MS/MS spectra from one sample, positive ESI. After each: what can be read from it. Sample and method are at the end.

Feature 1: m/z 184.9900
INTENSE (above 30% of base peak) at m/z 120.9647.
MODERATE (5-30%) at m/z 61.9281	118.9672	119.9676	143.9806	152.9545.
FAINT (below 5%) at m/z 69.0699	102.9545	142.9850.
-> Reads as inorganic or metal-containing ion. Confidence 0.80. RT = 9.2 min

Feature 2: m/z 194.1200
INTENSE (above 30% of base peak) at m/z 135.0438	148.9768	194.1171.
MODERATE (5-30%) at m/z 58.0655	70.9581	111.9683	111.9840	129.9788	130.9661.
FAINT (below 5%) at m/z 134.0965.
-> Ion C11H16NO2+, likely [M+H]+ of C11H15NO2; structure open. RT = 9.2 min

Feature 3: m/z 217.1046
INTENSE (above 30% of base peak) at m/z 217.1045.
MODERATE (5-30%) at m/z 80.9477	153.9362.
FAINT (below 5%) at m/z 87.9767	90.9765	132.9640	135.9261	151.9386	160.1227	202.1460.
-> Reads as inorganic or metal-containing ion. Confidence 0.80. RT = 9.2 min

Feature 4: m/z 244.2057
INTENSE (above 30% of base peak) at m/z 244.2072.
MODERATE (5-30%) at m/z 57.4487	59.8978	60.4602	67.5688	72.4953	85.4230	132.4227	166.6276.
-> Tentative composition C17H26N+. This scan alone may not settle the call. RT = 9.2 min

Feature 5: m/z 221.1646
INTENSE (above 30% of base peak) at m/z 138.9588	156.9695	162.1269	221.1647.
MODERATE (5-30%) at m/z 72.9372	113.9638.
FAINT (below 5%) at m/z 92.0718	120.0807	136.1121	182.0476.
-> Reads as inorganic or metal-containing ion. Confidence 0.80. RT = 9.2 min

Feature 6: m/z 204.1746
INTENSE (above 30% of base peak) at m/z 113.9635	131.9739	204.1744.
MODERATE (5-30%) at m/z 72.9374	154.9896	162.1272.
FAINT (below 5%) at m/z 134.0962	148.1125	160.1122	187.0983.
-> Tentative composition C14H22N+. The call may need more than this one scan. RT = 9.2 min

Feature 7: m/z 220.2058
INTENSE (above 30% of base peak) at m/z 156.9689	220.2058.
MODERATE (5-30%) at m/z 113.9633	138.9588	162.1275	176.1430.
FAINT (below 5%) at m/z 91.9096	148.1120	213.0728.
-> Reads as inorganic or metal-containing ion. Confidence 0.80. RT = 9.2 min

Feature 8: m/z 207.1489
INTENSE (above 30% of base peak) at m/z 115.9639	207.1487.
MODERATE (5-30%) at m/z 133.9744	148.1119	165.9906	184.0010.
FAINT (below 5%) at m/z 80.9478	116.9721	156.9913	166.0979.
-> Tentative composition C12H19N2O+. Another ion of the same compound would help confirm this. RT = 9.3 min

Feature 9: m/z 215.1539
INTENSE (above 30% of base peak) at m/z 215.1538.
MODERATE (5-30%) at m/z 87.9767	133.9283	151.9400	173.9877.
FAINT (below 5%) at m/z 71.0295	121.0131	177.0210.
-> Reads as inorganic or metal-containing ion. Confidence 0.80. RT = 9.3 min

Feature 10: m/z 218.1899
INTENSE (above 30% of base peak) at m/z 218.1903 [precursor].
MODERATE (5-30%) at m/z 135.9262	153.9367	176.1440 [C12H18N+].
FAINT (below 5%) at m/z 134.0967 [C9H12N+]	148.1122 [C10H14N+]	160.1122 [C11H14N+]	161.8053	174.1279 [C12H16N+]	187.9828.
-> Tentative composition C15H24N+. Confidence 0.63. RT = 9.3 min.
Structure candidates for C15H23N [M+H]+, most likely first: 3,5,5,8,8-pentamethyl-6,7-dihydronaphthalen-2-amine, Cc1cc2c(cc1N)C(C)(C)CCC2(C)C (0.21); Myrmicarin 217, CCCc1c(CC)c2n3c1CCC3CCC2 (0.15); none of these (0.64)

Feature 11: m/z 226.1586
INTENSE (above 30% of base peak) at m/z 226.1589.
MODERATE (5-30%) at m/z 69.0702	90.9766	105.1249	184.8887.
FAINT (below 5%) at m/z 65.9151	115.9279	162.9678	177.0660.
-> The ion is C16H20N+. This scan alone may not settle the call. RT = 9.3 min

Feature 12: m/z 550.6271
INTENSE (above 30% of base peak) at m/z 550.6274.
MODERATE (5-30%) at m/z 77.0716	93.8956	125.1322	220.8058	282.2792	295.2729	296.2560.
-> Tentative composition C38H80N+. RT = 9.3 min

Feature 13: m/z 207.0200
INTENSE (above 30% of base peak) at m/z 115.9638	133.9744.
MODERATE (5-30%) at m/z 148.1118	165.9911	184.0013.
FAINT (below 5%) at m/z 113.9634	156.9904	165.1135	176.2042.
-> Reads as inorganic or metal-containing ion. This scan alone may not settle the call. Confidence 0.78. RT = 9.3 min

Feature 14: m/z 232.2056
INTENSE (above 30% of base peak) at m/z 232.2056 [precursor].
MODERATE (5-30%) at m/z 148.1116 [C10H14N+]	174.1273 [C12H16N+]	188.1456.
FAINT (below 5%) at m/z 104.0077	190.1582 [C13H20N+].
-> Ion C16H26N+, likely [M+H]+ of C16H25N; structure open. Confidence 0.72. RT = 9.3 min

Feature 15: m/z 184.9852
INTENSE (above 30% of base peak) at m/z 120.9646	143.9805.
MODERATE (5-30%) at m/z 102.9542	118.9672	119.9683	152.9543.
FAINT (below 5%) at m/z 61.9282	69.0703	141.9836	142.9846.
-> Reads as inorganic or metal-containing ion. Confidence 0.80. RT = 9.3 min

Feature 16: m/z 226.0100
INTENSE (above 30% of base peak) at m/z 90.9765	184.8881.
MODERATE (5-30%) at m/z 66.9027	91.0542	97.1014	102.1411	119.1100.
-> Unknown. RT = 9.3 min

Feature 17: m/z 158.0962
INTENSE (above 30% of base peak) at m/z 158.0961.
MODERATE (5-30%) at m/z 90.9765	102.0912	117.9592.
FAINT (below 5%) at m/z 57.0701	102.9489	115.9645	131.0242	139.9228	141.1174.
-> Reads as inorganic or metal-containing ion. This scan alone may not settle the call. Confidence 0.76. RT = 9.4 min

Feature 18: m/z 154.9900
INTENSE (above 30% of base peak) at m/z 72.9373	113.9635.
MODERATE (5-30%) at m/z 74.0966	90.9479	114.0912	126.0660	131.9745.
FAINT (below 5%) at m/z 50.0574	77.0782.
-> Reads as inorganic or metal-containing ion. Confidence 0.80. RT = 9.4 min

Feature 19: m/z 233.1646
INTENSE (above 30% of base peak) at m/z 233.1646 [precursor].
MODERATE (5-30%) at m/z 104.0080	148.1119 [C10H14N+]	162.1277 [C11H16N+]	174.1274 [C12H16N+]	190.1589 [C13H20N+].
FAINT (below 5%) at m/z 52.9744	85.0362.
-> Ion C14H21N2O+, likely [M+H]+ of C14H20N2O; structure open. Confidence 0.78. RT = 9.4 min

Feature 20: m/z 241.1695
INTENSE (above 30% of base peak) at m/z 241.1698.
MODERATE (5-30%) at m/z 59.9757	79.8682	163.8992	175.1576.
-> Tentative composition C16H21N2+. This scan alone may not settle the call. RT = 9.4 min

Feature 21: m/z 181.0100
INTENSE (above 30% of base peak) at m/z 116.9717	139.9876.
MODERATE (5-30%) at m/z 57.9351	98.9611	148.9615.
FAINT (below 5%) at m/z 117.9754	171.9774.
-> Reads as inorganic or metal-containing ion. Confidence 0.80. RT = 9.5 min

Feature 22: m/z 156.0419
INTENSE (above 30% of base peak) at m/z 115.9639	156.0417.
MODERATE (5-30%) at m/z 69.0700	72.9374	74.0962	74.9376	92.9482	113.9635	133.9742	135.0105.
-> Reads as inorganic or metal-containing ion. Confidence 0.80. RT = 9.5 min

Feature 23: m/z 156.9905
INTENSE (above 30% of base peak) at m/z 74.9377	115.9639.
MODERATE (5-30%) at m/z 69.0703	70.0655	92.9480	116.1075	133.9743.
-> Reads as inorganic or metal-containing ion. Confidence 0.80. RT = 9.6 min

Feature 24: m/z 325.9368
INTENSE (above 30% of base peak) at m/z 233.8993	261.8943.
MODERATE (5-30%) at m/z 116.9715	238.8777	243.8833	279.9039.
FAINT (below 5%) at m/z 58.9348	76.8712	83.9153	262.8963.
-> Reads as inorganic or metal-containing ion. Confidence 0.80. RT = 9.6 min

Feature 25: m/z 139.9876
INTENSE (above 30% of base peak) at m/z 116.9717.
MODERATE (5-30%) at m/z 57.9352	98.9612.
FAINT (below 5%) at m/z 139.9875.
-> Reads as inorganic or metal-containing ion. Confidence 0.80. RT = 9.6 min

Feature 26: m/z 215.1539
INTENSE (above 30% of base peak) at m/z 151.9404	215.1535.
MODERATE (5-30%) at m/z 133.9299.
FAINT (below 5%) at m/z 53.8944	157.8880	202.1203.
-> Tentative composition C14H19N2+. Another ion of the same compound would help confirm this. RT = 9.6 min

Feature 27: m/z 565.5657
INTENSE (above 30% of base peak) at m/z 282.2781 [C18H36NO+]	310.3091 [C20H40NO+].
MODERATE (5-30%) at m/z 281.2944 [C18H37N2+]	283.2816	299.3047 [C18H39N2O+]	309.3255 [C20H41N2+]	311.3126	327.3367 [C20H43N2O+].
FAINT (below 5%) at m/z 61.0763	565.5664 [precursor].
-> [M+H]+ of C36H72N2O2; probably N-[2-(hexadecanoylamino)ethyl]octadecanamide, CCCCCCCCCCCCCCCCCC(=O)NCCNC(=O)CCCCCCCCCCCCCCC or a near isomer. Likely class: Fatty Acyls. Confidence 0.73. RT = 9.7 min.
Structure candidates for C36H72N2O2 [M+H]+, most likely first: N-[2-(hexadecanoylamino)ethyl]octadecanamide, CCCCCCCCCCCCCCCCCC(=O)NCCNC(=O)CCCCCCCCCCCCCCC (0.73); none of these (0.27)

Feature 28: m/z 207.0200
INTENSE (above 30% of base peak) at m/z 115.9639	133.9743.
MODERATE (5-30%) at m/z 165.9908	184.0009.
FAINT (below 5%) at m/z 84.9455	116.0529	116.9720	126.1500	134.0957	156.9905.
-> Reads as inorganic or metal-containing ion. This scan alone may not settle the call. Confidence 0.78. RT = 9.7 min

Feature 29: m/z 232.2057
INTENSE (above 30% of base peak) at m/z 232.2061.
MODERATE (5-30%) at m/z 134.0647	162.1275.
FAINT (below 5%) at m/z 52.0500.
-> Ion C16H26N+, likely [M+H]+ of C16H25N; structure open. RT = 9.7 min

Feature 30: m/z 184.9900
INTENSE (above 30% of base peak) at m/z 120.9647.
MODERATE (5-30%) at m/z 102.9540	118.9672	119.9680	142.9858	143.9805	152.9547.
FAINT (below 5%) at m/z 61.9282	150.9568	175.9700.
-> Reads as inorganic or metal-containing ion. Confidence 0.80. RT = 9.7 min

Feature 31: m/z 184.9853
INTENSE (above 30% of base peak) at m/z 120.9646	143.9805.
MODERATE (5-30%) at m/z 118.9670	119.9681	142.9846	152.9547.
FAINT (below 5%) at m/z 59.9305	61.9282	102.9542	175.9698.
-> Reads as inorganic or metal-containing ion. Confidence 0.80. RT = 9.8 min

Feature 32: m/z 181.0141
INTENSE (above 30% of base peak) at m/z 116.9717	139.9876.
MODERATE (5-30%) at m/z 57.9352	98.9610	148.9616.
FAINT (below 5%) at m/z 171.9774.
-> Reads as inorganic or metal-containing ion. Confidence 0.80. RT = 9.8 min

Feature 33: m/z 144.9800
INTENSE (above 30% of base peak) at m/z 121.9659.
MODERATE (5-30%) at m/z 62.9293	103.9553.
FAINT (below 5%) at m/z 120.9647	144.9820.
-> Reads as inorganic or metal-containing ion. This scan alone may not settle the call. Confidence 0.78. RT = 9.9 min

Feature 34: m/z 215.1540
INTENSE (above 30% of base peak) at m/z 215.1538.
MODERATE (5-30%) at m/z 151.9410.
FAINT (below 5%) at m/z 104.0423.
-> Tentative composition C14H19N2+. This scan alone may not settle the call. RT = 10.0 min

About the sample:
MS platform: Q Exactive
Run type: blank
Method: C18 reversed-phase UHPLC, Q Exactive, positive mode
Project: SEED - Rat Cecum
Accession: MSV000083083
